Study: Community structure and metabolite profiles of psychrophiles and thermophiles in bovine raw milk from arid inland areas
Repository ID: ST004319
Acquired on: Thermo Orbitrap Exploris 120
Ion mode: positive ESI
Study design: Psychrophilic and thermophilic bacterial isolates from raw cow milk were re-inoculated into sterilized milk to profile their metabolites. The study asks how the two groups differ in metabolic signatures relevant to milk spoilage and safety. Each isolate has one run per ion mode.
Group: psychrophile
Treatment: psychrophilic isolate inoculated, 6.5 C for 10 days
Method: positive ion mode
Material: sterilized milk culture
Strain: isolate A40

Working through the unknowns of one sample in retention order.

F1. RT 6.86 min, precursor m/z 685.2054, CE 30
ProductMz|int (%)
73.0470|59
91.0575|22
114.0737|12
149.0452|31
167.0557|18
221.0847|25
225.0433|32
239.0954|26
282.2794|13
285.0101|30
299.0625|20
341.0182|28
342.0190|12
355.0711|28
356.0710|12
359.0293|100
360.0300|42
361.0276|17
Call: Reads as siloxane background ion. The spectrum may be mixed.

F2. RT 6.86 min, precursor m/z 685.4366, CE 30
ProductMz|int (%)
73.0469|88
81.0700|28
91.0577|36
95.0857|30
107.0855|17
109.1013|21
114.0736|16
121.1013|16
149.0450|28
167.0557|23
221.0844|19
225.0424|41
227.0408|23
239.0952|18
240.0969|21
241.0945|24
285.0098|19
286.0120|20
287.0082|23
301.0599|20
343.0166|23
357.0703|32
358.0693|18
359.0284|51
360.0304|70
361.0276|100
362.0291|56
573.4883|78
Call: Reads as siloxane background ion. This scan alone may not settle the call.

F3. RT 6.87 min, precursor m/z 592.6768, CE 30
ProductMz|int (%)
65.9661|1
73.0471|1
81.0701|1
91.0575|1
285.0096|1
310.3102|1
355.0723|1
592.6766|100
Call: Reads as siloxane background ion. This scan alone may not settle the call.
